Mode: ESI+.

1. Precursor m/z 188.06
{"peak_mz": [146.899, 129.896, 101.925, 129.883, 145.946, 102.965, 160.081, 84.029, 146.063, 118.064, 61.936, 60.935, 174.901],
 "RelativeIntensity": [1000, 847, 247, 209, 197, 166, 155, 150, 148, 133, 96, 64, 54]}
Reads as inorganic or metal-containing ion. This scan alone may not settle the call. (p = 0.78). It comes off at 737 s.

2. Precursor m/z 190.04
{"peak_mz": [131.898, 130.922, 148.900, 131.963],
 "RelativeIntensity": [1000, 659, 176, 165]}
Reads as inorganic or metal-containing ion. This scan alone may not settle the call. (p = 0.78). It comes off at 737 s.

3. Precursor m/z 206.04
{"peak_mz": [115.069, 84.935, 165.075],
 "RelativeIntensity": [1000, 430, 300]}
Reads as inorganic or metal-containing ion. This scan alone may not settle the call. (p = 0.78). It comes off at 737 s.

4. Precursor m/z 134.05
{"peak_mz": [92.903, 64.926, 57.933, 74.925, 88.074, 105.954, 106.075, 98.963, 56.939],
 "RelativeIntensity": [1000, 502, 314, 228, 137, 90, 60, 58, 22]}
Reads as inorganic or metal-containing ion. (p = 0.80). It comes off at 737 s.

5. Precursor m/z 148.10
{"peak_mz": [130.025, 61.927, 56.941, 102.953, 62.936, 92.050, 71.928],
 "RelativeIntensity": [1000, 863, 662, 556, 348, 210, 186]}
Reads as inorganic or metal-containing ion. This scan alone may not settle the call. (p = 0.78). It comes off at 737 s.

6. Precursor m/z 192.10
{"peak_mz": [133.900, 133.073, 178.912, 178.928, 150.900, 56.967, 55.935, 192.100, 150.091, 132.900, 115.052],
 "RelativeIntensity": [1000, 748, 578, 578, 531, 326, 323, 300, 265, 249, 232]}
Reads as inorganic or metal-containing ion. This scan alone may not settle the call. (p = 0.78). It comes off at 737 s.

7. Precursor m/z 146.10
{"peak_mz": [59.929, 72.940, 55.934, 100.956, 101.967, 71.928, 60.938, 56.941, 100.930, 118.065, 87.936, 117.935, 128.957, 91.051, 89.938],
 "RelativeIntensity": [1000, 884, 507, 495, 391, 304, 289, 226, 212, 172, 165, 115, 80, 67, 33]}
Reads as inorganic or metal-containing ion. (p = 0.80). It comes off at 738 s.

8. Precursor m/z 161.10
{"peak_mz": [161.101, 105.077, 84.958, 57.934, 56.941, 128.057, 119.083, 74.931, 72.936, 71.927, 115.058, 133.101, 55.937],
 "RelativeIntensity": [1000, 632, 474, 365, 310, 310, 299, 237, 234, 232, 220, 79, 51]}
Reads as inorganic or metal-containing ion. This scan alone may not settle the call. (p = 0.78). It comes off at 738 s.

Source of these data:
Species: Mus musculus
MS platform: ABI Sciex 5600 TripleTOF
Genotype: wild type
Treatment: untreated control
Material: serum
Run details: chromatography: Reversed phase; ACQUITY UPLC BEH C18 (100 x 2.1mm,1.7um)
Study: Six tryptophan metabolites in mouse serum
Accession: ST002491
